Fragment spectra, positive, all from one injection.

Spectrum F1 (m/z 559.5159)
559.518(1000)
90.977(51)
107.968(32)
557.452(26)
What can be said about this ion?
The ion is C34H68N2NaO2+. This ion alone may not settle the call. Retention 11.5 min.

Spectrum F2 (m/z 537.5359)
282.280(1000) (C18H36NO+)
299.307(214) (C18H39N2O+)
283.285(180)
281.296(168) (C18H37N2+)
300.308(49)
537.537(26) (C34H69N2O2+ (precursor))
284.285(25)
What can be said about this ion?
Tentatively N-[2-(hexadecanoylamino)ethyl]hexadecanamide, CCCCCCCCCCCCCCCC(=O)NCCNC(=O)CCCCCCCCCCCCCCC or a related isomer (C34H68N2O2, [M+H]+). Estimated probability 0.68. Retention 11.5 min.
Possible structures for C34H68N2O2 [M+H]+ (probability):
  N-[2-(hexadecanoylamino)ethyl]hexadecanamide, CCCCCCCCCCCCCCCC(=O)NCCNC(=O)CCCCCCCCCCCCCCC: 0.68
  none of these: 0.32

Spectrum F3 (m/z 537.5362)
282.280(1000) (C18H36NO+)
299.306(228) (C18H39N2O+)
283.283(203)
281.296(159) (C18H37N2+)
300.310(54)
537.532(36) (C34H69N2O2+ (precursor))
Best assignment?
Tentatively N-[2-(hexadecanoylamino)ethyl]hexadecanamide, CCCCCCCCCCCCCCCC(=O)NCCNC(=O)CCCCCCCCCCCCCCC or a related isomer (C34H68N2O2, [M+H]+). Class: Fatty Acyls. Estimated probability 0.68. Retention 11.5 min.
Possible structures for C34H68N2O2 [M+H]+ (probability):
  N-[2-(hexadecanoylamino)ethyl]hexadecanamide, CCCCCCCCCCCCCCCC(=O)NCCNC(=O)CCCCCCCCCCCCCCC: 0.68
  none of these: 0.32

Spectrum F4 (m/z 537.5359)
282.280(1000) (C18H36NO+)
283.283(203)
299.306(191) (C18H39N2O+)
281.295(164) (C18H37N2+)
300.309(34)
537.533(26) (C34H69N2O2+ (precursor))
284.287(21)
What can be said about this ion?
Tentatively N-[2-(hexadecanoylamino)ethyl]hexadecanamide, CCCCCCCCCCCCCCCC(=O)NCCNC(=O)CCCCCCCCCCCCCCC or a related isomer (C34H68N2O2, [M+H]+). Estimated probability 0.68. Retention 11.6 min.
Possible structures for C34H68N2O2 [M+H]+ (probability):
  N-[2-(hexadecanoylamino)ethyl]hexadecanamide, CCCCCCCCCCCCCCCC(=O)NCCNC(=O)CCCCCCCCCCCCCCC: 0.68
  none of these: 0.32

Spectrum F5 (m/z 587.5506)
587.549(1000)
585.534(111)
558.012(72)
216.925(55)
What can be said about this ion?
Reads as inorganic or metal-containing ion. Estimated probability 0.80. Retention 11.6 min.

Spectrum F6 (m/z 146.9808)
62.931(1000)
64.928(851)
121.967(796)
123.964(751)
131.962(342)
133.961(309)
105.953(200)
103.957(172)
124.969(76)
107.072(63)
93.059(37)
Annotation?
Reads as inorganic or metal-containing ion. Estimated probability 0.80. Retention 11.8 min.

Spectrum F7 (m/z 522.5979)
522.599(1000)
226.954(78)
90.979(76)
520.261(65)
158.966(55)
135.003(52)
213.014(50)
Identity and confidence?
Reads as inorganic or metal-containing ion. Estimated probability 0.80. Retention 11.9 min.

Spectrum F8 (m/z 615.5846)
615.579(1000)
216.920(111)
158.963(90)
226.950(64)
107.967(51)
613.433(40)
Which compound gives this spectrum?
Reads as inorganic or metal-containing ion. Estimated probability 0.80. Retention 12.0 min.

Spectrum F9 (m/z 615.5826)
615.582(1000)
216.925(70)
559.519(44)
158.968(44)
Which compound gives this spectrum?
Reads as inorganic or metal-containing ion. A better scan would help confirm this. Estimated probability 0.78. Retention 12.0 min.

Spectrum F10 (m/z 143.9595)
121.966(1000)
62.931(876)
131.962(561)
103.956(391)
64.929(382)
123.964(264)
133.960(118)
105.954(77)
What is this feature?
Reads as inorganic or metal-containing ion. Estimated probability 0.80. Retention 12.0 min.

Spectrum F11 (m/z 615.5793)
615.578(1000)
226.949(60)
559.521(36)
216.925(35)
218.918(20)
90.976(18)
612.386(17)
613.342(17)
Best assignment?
Reads as inorganic or metal-containing ion. Estimated probability 0.80. Retention 12.0 min.

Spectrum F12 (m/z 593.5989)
310.312(1000) (C20H40NO+)
327.335(342)
311.314(301)
309.326(221)
593.593(78) (C38H77N2O2+ (precursor))
328.336(65)
80.946(52)
158.965(52)
107.968(40)
591.432(39)
206.897(35)
Best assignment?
Best ion formula, uncertain: C38H77N2O2+. The call may need more than this one scan. Estimated probability 0.77. Retention 12.0 min.
Possible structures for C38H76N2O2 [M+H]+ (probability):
  CCCCCCCCCCCCCCCCCC(=O)NCCNC(=O)CCCCCCCCCCCCCCCCC: 0.47
  none of these: 0.53

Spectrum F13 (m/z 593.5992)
310.311(1000) (C20H40NO+)
327.337(324) (C20H43N2O+)
311.316(229)
309.326(184)
328.340(113)
593.604(80) (C38H77N2O2+ (precursor))
90.979(49)
80.949(45)
590.432(38)
132.993(36)
226.948(36)
338.346(33)
282.283(25)
What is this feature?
Best ion formula, uncertain: C38H77N2O2+. The call may need more than this one scan. Estimated probability 0.80. Retention 12.0 min.
Possible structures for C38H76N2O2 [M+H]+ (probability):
  CCCCCCCCCCCCCCCCCC(=O)NCCNC(=O)CCCCCCCCCCCCCCCCC: 0.52
  N-(2-aminoethyl)-N-octadecanoyloctadecanamide, CCCCCCCCCCCCCCCCCC(=O)N(CCN)C(=O)CCCCCCCCCCCCCCCCC: 0.03
  none of these: 0.45

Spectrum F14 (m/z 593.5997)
310.311(1000) (C20H40NO+)
327.338(249) (C20H43N2O+)
309.328(243) (C20H41N2+)
311.316(238)
593.598(73) (C38H77N2O2+ (precursor))
328.338(52)
338.347(32)
312.323(27)
158.965(21)
What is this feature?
Best ion formula, uncertain: C38H77N2O2+. The call may need more than this one scan. Estimated probability 0.78. Retention 12.1 min.
Possible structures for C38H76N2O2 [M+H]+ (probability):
  CCCCCCCCCCCCCCCCCC(=O)NCCNC(=O)CCCCCCCCCCCCCCCCC: 0.52
  N-(2-aminoethyl)-N-octadecanoyloctadecanamide, CCCCCCCCCCCCCCCCCC(=O)N(CCN)C(=O)CCCCCCCCCCCCCCCCC: 0.03
  none of these: 0.45

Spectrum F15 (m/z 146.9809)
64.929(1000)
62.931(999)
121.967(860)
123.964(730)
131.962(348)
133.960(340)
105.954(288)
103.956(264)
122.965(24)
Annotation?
Reads as inorganic or metal-containing ion. Estimated probability 0.80. Retention 12.1 min.

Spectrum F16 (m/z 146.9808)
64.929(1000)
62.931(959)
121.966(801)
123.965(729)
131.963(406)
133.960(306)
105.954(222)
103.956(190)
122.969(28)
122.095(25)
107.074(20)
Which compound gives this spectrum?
Reads as inorganic or metal-containing ion. Estimated probability 0.80. Retention 12.1 min.

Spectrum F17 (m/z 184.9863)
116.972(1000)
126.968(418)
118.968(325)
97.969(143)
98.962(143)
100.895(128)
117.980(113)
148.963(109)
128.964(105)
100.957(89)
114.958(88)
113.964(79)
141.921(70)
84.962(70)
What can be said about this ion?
Reads as inorganic or metal-containing ion. Estimated probability 0.80. Retention 12.3 min.

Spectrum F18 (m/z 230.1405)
230.141(1000) (C12H16N5+ (precursor))
124.088(414) (C6H10N3+)
148.087(331) (C8H10N3+ (C4H6N2 lost))
107.061(270) (C6H7N2+)
118.968(251)
149.083(218) (C7H9N4+ (C5H7N lost))
119.976(105)
128.962(88)
145.955(83)
84.960(73)
125.092(56)
100.960(53)
172.082(48)
149.943(45)
Which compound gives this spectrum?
Best ion formula, uncertain: C12H16N5+. A better scan would help confirm this. Estimated probability 0.81. Retention 12.3 min.

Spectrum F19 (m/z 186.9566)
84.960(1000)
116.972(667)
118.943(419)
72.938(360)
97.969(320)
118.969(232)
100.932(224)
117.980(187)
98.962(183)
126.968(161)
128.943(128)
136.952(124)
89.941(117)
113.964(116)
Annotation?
Reads as inorganic or metal-containing ion. Estimated probability 0.80. Retention 12.4 min.

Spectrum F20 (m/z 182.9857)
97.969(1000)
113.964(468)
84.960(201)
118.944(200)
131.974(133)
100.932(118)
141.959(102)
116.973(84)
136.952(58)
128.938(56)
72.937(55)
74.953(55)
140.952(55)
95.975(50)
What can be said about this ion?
Reads as inorganic or metal-containing ion. Estimated probability 0.80. Retention 12.5 min.

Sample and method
Source: Acinonyx jubatus
Instrument: maXis
Extract: 50% methanol
Material: feces
Method: C18 UHPLC, maXis Q-TOF, positive mode
Treatment: diet transition phase 2
Data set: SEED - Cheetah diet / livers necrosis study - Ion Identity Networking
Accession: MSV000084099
